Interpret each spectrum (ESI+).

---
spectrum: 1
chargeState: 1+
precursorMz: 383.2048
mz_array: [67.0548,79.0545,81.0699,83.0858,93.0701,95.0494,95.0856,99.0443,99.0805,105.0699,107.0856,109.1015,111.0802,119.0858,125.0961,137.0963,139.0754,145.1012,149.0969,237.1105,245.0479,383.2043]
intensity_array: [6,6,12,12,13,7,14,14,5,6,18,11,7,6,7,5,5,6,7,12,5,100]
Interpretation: Best ion formula, uncertain: C18H32NaO7+. The call may need more than this one scan. Retention 4.8 min.
Peak assignments: 67.0548 C5H7+; 79.0545 C6H7+; 81.0699 C6H9+; 83.0858 C6H11+; 93.0701 C7H9+; 95.0494 C6H7O+; 95.0856 C7H11+; 99.0443 C5H7O2+; 99.0805 C6H11O+; 105.0699 C8H9+; 107.0856 C8H11+; 109.1015 C8H13+; 111.0802 C7H11O+; 119.0858 C9H11+; 125.0961 C8H13O+; 137.0963 C9H13O+; 139.0754 C8H11O2+; 145.1012 C11H13+; 149.0969 C10H13O+; 237.1105 C11H18NaO4+; 383.2043 C18H32NaO7+ (precursor)
Structure candidates for C18H32O7 [M+Na]+, most likely first: 0.43 Tributyl citrate, CCCCOC(=O)CC(O)(CC(=O)OCCCC)C(=O)OCCCC; 0.57 other

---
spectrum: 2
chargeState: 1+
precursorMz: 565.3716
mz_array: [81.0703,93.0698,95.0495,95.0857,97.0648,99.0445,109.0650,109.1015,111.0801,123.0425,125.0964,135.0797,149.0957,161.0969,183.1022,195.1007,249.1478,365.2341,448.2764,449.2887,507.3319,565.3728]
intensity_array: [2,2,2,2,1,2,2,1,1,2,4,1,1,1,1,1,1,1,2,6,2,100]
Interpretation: Low-mass fragments fit 125.0964 C8H13O+, 109.1015 C8H13+, 109.0650 C7H9O+, 99.0445 C5H7O2+, 97.0648 C6H9O+, 95.0857 C7H11+, 95.0495 C6H7O+, 93.0698 C7H9+, 81.0703 C6H9+. Retention 4.8 min.

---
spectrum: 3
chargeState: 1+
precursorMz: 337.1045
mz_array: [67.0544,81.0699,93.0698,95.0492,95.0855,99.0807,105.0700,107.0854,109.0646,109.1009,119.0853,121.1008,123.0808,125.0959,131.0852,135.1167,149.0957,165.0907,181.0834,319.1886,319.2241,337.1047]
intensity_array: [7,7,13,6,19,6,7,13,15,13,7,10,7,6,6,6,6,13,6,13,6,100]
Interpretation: Best ion formula, uncertain: C18H18NaO5+. Retention 4.9 min.
Peak assignments: 67.0544 C5H7+; 81.0699 C6H9+; 93.0698 C7H9+; 95.0492 C6H7O+; 95.0855 C7H11+; 99.0807 C6H11O+; 105.0700 C8H9+; 107.0854 C8H11+; 109.0646 C7H9O+; 109.1009 C8H13+; 119.0853 C9H11+; 121.1008 C9H13+; 123.0808 C8H11O+; 125.0959 C8H13O+; 131.0852 C10H11+; 135.1167 C10H15+; 149.0957 C10H13O+; 165.0907 C10H13O2+; 337.1047 C18H18NaO5+ (precursor)

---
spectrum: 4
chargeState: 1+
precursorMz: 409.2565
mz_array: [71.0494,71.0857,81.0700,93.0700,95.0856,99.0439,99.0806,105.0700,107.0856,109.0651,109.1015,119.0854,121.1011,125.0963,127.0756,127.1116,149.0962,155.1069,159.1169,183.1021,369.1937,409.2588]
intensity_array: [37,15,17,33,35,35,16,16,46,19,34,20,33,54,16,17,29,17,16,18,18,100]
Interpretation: Best ion formula, uncertain: C23H37O6+. Another ion of the same compound would help confirm this. Retention 4.9 min.
Peak assignments: 71.0494 C4H7O+; 71.0857 C5H11+; 81.0700 C6H9+; 93.0700 C7H9+; 95.0856 C7H11+; 99.0439 C5H7O2+; 99.0806 C6H11O+; 105.0700 C8H9+; 107.0856 C8H11+; 109.0651 C7H9O+; 109.1015 C8H13+; 119.0854 C9H11+; 121.1011 C9H13+; 125.0963 C8H13O+; 127.0756 C7H11O2+; 127.1116 C8H15O+; 149.0962 C10H13O+; 155.1069 C9H15O2+; 159.1169 C12H15+; 183.1021 C10H15O3+; 409.2588 C23H37O6+ (precursor)

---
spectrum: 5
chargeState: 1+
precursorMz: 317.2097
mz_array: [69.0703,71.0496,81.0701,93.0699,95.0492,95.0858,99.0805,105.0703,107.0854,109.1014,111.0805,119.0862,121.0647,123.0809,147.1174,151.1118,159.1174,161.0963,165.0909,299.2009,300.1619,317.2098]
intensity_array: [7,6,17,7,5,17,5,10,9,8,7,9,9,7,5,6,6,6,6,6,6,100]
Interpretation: Likely formula C20H28O3 ([M+H]+, ion C20H29O3+). Retention 4.9 min.
Peak assignments: 69.0703 C5H9+; 71.0496 C4H7O+; 81.0701 C6H9+; 93.0699 C7H9+; 95.0492 C6H7O+; 95.0858 C7H11+; 99.0805 C6H11O+; 105.0703 C8H9+; 107.0854 C8H11+; 109.1014 C8H13+; 111.0805 C7H11O+; 119.0862 C9H11+; 121.0647 C8H9O+; 123.0809 C8H11O+; 147.1174 C11H15+; 151.1118 C10H15O+; 159.1174 C12H15+; 161.0963 C11H13O+; 165.0909 C10H13O2+; 299.2009 C20H27O2+ (H2O lost); 317.2098 C20H29O3+ (precursor)
Structure candidates for C20H28O3 [M+H]+, most likely first: 0.30 Cafestol, CC12CCc3occc3C1CCC13CC(CCC12)C(O)(CO)C3; 0.17 hydroxyretinoate, CC(C=CC1=C(C)C(O)CCC1(C)C)=CC=CC(C)=CC(=O)O; 0.14 CC(C)(O)c1ccc2c(c1)CCC1C(C)(C(=O)O)CCCC21C; 0.08 12-hydroxy-kaura-9(11),16-dien-18-oic acid, C=C1CC23CCC4C(C)(C(=O)O)CCCC4(C)C2=CC(O)C1C3; 0.04 CC(C)c1ccc2c(c1)C(O)CC1C(C)(C(=O)O)CCCC21C; 0.27 other

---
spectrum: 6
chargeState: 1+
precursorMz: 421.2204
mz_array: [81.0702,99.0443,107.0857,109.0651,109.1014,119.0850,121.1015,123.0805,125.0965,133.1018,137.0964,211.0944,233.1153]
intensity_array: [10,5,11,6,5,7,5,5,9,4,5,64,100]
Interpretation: Low-mass fragments fit 137.0964 C9H13O+, 125.0965 C8H13O+, 121.1015 C9H13+, 119.0850 C9H11+, 109.0651 C7H9O+, 107.0857 C8H11+, 81.0702 C6H9+. Retention 4.9 min.

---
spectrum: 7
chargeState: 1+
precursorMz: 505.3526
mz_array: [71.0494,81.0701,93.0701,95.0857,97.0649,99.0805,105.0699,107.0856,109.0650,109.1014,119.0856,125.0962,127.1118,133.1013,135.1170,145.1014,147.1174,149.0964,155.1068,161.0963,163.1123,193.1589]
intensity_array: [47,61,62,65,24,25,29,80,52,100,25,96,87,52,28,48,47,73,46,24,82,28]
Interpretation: Likely formula C30H48O6 ([M+H]+, ion C30H49O6+). This scan alone may not settle the call. Retention 4.9 min.
Peak assignments: 71.0494 C4H7O+; 81.0701 C6H9+; 93.0701 C7H9+; 95.0857 C7H11+; 97.0649 C6H9O+; 99.0805 C6H11O+; 105.0699 C8H9+; 107.0856 C8H11+; 109.0650 C7H9O+; 109.1014 C8H13+; 119.0856 C9H11+; 125.0962 C8H13O+; 127.1118 C8H15O+; 133.1013 C10H13+; 135.1170 C10H15+; 145.1014 C11H13+; 147.1174 C11H15+; 149.0964 C10H13O+; 155.1068 C9H15O2+; 161.0963 C11H13O+; 163.1123 C11H15O+; 193.1589 C13H21O+

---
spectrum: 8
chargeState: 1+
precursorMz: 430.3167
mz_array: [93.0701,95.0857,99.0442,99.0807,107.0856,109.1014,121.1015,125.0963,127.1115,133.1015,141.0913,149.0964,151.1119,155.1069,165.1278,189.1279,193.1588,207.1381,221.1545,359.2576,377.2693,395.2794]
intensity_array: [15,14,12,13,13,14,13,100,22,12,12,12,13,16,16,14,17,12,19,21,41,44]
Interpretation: Likely formula C23H40O6 ([M+NH4]+, ion C23H44NO6+). Retention 4.9 min.
Peak assignments: 93.0701 C7H9+; 95.0857 C7H11+; 99.0442 C5H7O2+; 99.0807 C6H11O+; 107.0856 C8H11+; 109.1014 C8H13+; 121.1015 C9H13+; 125.0963 C8H13O+; 127.1115 C8H15O+; 133.1015 C10H13+; 141.0913 C8H13O2+; 149.0964 C10H13O+; 151.1119 C10H15O+; 155.1069 C9H15O2+; 165.1278 C11H17O+; 189.1279 C13H17O+; 193.1588 C13H21O+; 207.1381 C13H19O2+; 221.1545 C14H21O2+; 359.2576 C23H35O3+ (H9NO3 lost); 377.2693 C23H37O4+ (2 H2O + NH3 lost); 395.2794 C23H39O5+ (H2O + NH3 lost)

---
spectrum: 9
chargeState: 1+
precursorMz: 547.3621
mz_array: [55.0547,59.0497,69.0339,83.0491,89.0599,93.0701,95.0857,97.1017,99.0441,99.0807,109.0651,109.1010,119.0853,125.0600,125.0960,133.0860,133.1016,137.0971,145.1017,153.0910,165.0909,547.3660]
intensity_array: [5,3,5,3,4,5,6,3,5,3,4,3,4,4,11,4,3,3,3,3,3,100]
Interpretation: Best ion formula, uncertain: C32H51O7+. Retention 4.9 min.
Peak assignments: 55.0547 C4H7+; 59.0497 C3H7O+; 69.0339 C4H5O+; 83.0491 C5H7O+; 93.0701 C7H9+; 95.0857 C7H11+; 97.1017 C7H13+; 99.0441 C5H7O2+; 99.0807 C6H11O+; 109.0651 C7H9O+; 109.1010 C8H13+; 119.0853 C9H11+; 125.0600 C7H9O2+; 125.0960 C8H13O+; 133.1016 C10H13+; 137.0971 C9H13O+; 145.1017 C11H13+; 153.0910 C9H13O2+; 165.0909 C10H13O2+; 547.3660 C32H51O7+ (precursor)
Structure candidates for C32H50O7 [M+H]+, most likely first: 0.20 CC(=O)OC(CC(C)C1=C2CC(O)C3C4(C)CCC(=O)C(C)(C)C4CCC3(C)C2(C)CC1OO)C1OC1(C)C; 0.80 other

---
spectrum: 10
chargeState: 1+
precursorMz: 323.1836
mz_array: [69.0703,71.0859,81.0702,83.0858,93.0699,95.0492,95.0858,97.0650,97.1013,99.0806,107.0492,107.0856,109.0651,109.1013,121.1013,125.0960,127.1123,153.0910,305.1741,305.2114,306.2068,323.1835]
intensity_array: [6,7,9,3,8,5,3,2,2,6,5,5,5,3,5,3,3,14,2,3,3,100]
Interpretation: Mass differences fit H2O to 305.1741. Low-mass fragments fit 127.1123 C8H15O+, 125.0960 C8H13O+, 121.1013 C9H13+, 109.1013 C8H13+, 109.0651 C7H9O+, 107.0856 C8H11+, 107.0492 C7H7O+, 99.0806 C6H11O+, 97.1013 C7H13+, 97.0650 C6H9O+, 95.0858 C7H11+, 95.0492 C6H7O+, 93.0699 C7H9+, 83.0858 C6H11+, 81.0702 C6H9+, 71.0859 C5H11+, 69.0703 C5H9+. Retention 5.0 min.

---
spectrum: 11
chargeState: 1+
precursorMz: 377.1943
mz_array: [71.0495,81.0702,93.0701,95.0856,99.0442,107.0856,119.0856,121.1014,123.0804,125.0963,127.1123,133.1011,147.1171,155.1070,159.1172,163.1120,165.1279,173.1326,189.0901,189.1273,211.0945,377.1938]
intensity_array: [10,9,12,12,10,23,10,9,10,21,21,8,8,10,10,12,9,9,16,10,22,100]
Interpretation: Tentatively CC(=O)OC1C(O)C(C)(O)C(C=CC(=O)O)C2(C)CCCC(C)(C)C12 or a related isomer (C19H30O6, [M+Na]+). This scan alone may not settle the call. Retention 5.0 min.
Peak assignments: 71.0495 C4H7O+; 81.0702 C6H9+; 93.0701 C7H9+; 95.0856 C7H11+; 99.0442 C5H7O2+; 107.0856 C8H11+; 119.0856 C9H11+; 121.1014 C9H13+; 123.0804 C8H11O+; 125.0963 C8H13O+; 127.1123 C8H15O+; 133.1011 C10H13+; 147.1171 C11H15+; 155.1070 C9H15O2+; 159.1172 C12H15+; 163.1120 C11H15O+; 165.1279 C11H17O+; 173.1326 C13H17+; 189.1273 C13H17O+; 211.0945 C9H16NaO4+; 377.1938 C19H30NaO6+ (precursor)
Structure candidates for C19H30O6 [M+Na]+, most likely first: 0.38 CC(=O)OC1C(O)C(C)(O)C(C=CC(=O)O)C2(C)CCCC(C)(C)C12; 0.62 other

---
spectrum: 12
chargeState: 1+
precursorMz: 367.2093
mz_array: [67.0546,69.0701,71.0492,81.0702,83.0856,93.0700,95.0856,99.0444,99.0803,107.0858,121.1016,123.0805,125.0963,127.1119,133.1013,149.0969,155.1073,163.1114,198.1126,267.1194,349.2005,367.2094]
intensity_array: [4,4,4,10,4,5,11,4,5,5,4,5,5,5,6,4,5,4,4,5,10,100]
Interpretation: Best ion formula, uncertain: C18H32NaO6+. Another ion of the same compound would help confirm this. Retention 5.0 min.
Peak assignments: 67.0546 C5H7+; 69.0701 C5H9+; 71.0492 C4H7O+; 81.0702 C6H9+; 83.0856 C6H11+; 93.0700 C7H9+; 95.0856 C7H11+; 99.0444 C5H7O2+; 99.0803 C6H11O+; 107.0858 C8H11+; 121.1016 C9H13+; 123.0805 C8H11O+; 125.0963 C8H13O+; 127.1119 C8H15O+; 133.1013 C10H13+; 149.0969 C10H13O+; 155.1073 C9H15O2+; 163.1114 C11H15O+; 267.1194 C12H20NaO5+; 367.2094 C18H32NaO6+ (precursor)

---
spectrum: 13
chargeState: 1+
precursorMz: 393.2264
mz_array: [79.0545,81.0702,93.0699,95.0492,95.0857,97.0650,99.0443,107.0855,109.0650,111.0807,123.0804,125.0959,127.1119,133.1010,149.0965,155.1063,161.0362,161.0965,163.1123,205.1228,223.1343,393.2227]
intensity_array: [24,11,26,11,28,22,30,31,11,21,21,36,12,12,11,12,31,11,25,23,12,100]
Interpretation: Likely formula C20H34O6 ([M+Na]+, ion C20H34NaO6+). Retention 5.0 min.
Peak assignments: 79.0545 C6H7+; 81.0702 C6H9+; 93.0699 C7H9+; 95.0492 C6H7O+; 95.0857 C7H11+; 97.0650 C6H9O+; 99.0443 C5H7O2+; 107.0855 C8H11+; 109.0650 C7H9O+; 111.0807 C7H11O+; 123.0804 C8H11O+; 125.0959 C8H13O+; 127.1119 C8H15O+; 133.1010 C10H13+; 149.0965 C10H13O+; 155.1063 C9H15O2+; 161.0965 C11H13O+; 163.1123 C11H15O+; 205.1228 C13H17O2+; 393.2227 C20H34NaO6+ (precursor)

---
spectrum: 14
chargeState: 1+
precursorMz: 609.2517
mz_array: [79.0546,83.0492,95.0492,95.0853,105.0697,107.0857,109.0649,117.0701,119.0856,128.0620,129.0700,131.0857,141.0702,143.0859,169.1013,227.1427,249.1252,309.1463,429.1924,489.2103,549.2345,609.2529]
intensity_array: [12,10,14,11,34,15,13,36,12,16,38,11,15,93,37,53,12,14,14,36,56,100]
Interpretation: Likely formula C28H42O13 ([M+Na]+, ion C28H42NaO13+). Retention 5.0 min.
Peak assignments: 79.0546 C6H7+; 83.0492 C5H7O+; 95.0492 C6H7O+; 95.0853 C7H11+; 105.0697 C8H9+; 107.0857 C8H11+; 109.0649 C7H9O+; 117.0701 C9H9+; 119.0856 C9H11+; 128.0620 C10H8+•; 129.0700 C10H9+; 131.0857 C10H11+; 141.0702 C11H9+; 143.0859 C11H11+; 169.1013 C13H13+; 227.1427 C16H19O+; 249.1252 C16H18NaO+; 309.1463 C18H22NaO3+; 549.2345 C28H37O11+ (H5NaO2 lost); 609.2529 C28H42NaO13+ (precursor)

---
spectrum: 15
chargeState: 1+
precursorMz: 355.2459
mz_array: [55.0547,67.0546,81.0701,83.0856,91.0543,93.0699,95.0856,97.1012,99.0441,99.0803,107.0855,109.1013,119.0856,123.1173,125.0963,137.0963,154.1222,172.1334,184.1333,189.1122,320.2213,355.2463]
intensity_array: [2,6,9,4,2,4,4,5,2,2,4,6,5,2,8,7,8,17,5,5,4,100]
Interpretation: Best ion formula, uncertain: C20H35O5+. This scan alone may not settle the call. Retention 5.0 min.
Peak assignments: 55.0547 C4H7+; 67.0546 C5H7+; 81.0701 C6H9+; 83.0856 C6H11+; 91.0543 C7H7+; 93.0699 C7H9+; 95.0856 C7H11+; 97.1012 C7H13+; 99.0441 C5H7O2+; 99.0803 C6H11O+; 107.0855 C8H11+; 109.1013 C8H13+; 119.0856 C9H11+; 123.1173 C9H15+; 125.0963 C8H13O+; 137.0963 C9H13O+; 189.1122 C9H17O4+; 355.2463 C20H35O5+ (precursor)

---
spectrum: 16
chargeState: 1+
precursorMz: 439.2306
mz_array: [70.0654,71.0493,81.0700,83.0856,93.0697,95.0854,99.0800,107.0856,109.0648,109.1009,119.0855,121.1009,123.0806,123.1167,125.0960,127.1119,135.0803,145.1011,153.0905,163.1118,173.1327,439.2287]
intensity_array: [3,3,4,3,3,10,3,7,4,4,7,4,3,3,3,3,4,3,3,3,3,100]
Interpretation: Low-mass fragments fit 173.1327 C13H17+, 163.1118 C11H15O+, 145.1011 C11H13+, 135.0803 C9H11O+, 127.1119 C8H15O+, 125.0960 C8H13O+, 123.1167 C9H15+, 123.0806 C8H11O+, 121.1009 C9H13+, 119.0855 C9H11+, 109.1009 C8H13+, 109.0648 C7H9O+, 107.0856 C8H11+, 95.0854 C7H11+, 93.0697 C7H9+, 83.0856 C6H11+, 81.0700 C6H9+, 71.0493 C4H7O+, 70.0654 C4H8N+. Possible markers: 70.0654 (proline immonium). Retention 5.0 min.

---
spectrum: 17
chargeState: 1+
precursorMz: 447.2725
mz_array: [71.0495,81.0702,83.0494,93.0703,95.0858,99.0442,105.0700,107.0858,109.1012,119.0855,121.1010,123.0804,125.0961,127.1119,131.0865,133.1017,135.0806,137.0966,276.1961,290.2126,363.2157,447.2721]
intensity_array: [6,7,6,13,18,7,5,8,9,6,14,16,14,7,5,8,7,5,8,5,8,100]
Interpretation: Low-mass fragments fit 137.0966 C9H13O+, 135.0806 C9H11O+, 133.1017 C10H13+, 127.1119 C8H15O+, 125.0961 C8H13O+, 123.0804 C8H11O+, 121.1010 C9H13+, 119.0855 C9H11+, 109.1012 C8H13+, 107.0858 C8H11+, 105.0700 C8H9+, 99.0442 C5H7O2+, 95.0858 C7H11+, 93.0703 C7H9+, 83.0494 C5H7O+, 81.0702 C6H9+, 71.0495 C4H7O+. Candidate ion formulas, none certain: C26H39O6+, score 0.22. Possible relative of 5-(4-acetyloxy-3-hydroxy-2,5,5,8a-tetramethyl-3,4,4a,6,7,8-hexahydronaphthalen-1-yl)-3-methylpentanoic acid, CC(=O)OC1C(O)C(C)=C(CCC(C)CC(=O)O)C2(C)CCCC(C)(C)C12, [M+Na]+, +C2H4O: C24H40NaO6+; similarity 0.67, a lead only. Retention 5.0 min.

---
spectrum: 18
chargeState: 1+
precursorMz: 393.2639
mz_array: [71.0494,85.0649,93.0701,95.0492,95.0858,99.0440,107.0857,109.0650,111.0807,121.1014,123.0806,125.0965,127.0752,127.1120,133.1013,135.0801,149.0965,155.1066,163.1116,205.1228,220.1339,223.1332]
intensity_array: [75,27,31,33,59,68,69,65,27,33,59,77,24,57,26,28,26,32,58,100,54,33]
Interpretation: Candidate ion formulas, none certain: C23H37O5+, score 0.84. Assuming C23H37O5+: peaks explained: 223.1332 C13H19O3+, 205.1228 C13H17O2+, 163.1116 C11H15O+, 155.1066 C9H15O2+, 149.0965 C10H13O+, 135.0801 C9H11O+, 133.1013 C10H13+, 127.1120 C8H15O+, 127.0752 C7H11O2+, 125.0965 C8H13O+, 123.0806 C8H11O+, 121.1014 C9H13+, 111.0807 C7H11O+, 109.0650 C7H9O+, 107.0857 C8H11+, 99.0440 C5H7O2+, 95.0858 C7H11+, 95.0492 C6H7O+, 93.0701 C7H9+, 85.0649 C5H9O+, 71.0494 C4H7O+. Retention 5.0 min.

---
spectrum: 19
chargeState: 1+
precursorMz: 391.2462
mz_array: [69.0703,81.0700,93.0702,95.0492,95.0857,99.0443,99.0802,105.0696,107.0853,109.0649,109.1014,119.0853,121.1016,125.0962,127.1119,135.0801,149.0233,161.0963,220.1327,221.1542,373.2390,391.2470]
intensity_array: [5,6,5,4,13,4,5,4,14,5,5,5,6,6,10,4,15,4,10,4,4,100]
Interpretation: Best ion formula, uncertain: C23H35O5+. Retention 5.0 min.
Peak assignments: 69.0703 C5H9+; 81.0700 C6H9+; 93.0702 C7H9+; 95.0492 C6H7O+; 95.0857 C7H11+; 99.0443 C5H7O2+; 99.0802 C6H11O+; 105.0696 C8H9+; 107.0853 C8H11+; 109.0649 C7H9O+; 109.1014 C8H13+; 119.0853 C9H11+; 121.1016 C9H13+; 125.0962 C8H13O+; 127.1119 C8H15O+; 135.0801 C9H11O+; 149.0233 C8H5O3+; 161.0963 C11H13O+; 221.1542 C14H21O2+; 373.2390 C23H33O4+ (H2O lost); 391.2470 C23H35O5+ (precursor)

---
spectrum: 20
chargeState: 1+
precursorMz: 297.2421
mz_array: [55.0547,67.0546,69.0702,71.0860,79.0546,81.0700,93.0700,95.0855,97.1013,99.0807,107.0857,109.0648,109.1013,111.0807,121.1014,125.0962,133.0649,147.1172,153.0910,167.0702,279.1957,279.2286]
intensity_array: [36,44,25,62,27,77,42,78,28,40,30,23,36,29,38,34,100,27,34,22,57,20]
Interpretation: Composition C18H33O3+; not identified further. This scan alone may not settle the call. Retention 5.0 min.
Peak assignments: 55.0547 C4H7+; 67.0546 C5H7+; 69.0702 C5H9+; 71.0860 C5H11+; 79.0546 C6H7+; 81.0700 C6H9+; 93.0700 C7H9+; 95.0855 C7H11+; 97.1013 C7H13+; 99.0807 C6H11O+; 107.0857 C8H11+; 109.0648 C7H9O+; 109.1013 C8H13+; 111.0807 C7H11O+; 121.1014 C9H13+; 125.0962 C8H13O+; 133.0649 C9H9O+; 147.1172 C11H15+; 153.0910 C9H13O2+

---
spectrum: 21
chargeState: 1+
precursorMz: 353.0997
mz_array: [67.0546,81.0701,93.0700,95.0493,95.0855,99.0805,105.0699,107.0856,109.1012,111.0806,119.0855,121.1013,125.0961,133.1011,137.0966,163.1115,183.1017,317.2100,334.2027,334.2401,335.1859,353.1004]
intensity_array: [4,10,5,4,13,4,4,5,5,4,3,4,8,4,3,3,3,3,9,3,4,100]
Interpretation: Likely formula C18H18O6 ([M+Na]+, ion C18H18NaO6+). Another ion of the same compound would help confirm this. Retention 5.0 min.
Peak assignments: 67.0546 C5H7+; 81.0701 C6H9+; 93.0700 C7H9+; 95.0493 C6H7O+; 95.0855 C7H11+; 99.0805 C6H11O+; 105.0699 C8H9+; 107.0856 C8H11+; 109.1012 C8H13+; 111.0806 C7H11O+; 119.0855 C9H11+; 121.1013 C9H13+; 125.0961 C8H13O+; 133.1011 C10H13+; 137.0966 C9H13O+; 163.1115 C11H15O+; 183.1017 C10H15O3+; 353.1004 C18H18NaO6+ (precursor)

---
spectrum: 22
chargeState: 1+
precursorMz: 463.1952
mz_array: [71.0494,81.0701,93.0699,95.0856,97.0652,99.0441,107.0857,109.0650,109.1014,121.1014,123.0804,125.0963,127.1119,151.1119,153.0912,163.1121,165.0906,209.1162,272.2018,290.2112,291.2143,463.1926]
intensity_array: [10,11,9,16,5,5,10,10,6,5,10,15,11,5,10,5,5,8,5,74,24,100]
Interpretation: Best ion formula, uncertain: C22H32NaO9+. This scan alone may not settle the call. Retention 5.0 min.
Peak assignments: 71.0494 C4H7O+; 81.0701 C6H9+; 93.0699 C7H9+; 95.0856 C7H11+; 97.0652 C6H9O+; 99.0441 C5H7O2+; 107.0857 C8H11+; 109.0650 C7H9O+; 109.1014 C8H13+; 121.1014 C9H13+; 123.0804 C8H11O+; 125.0963 C8H13O+; 127.1119 C8H15O+; 151.1119 C10H15O+; 153.0912 C9H13O2+; 163.1121 C11H15O+; 165.0906 C10H13O2+; 463.1926 C22H32NaO9+ (precursor)

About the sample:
Mass spectrometer: Q Exactive
Run type: blank
Method: C18 RP-UHPLC Q Exactive positive
Dataset: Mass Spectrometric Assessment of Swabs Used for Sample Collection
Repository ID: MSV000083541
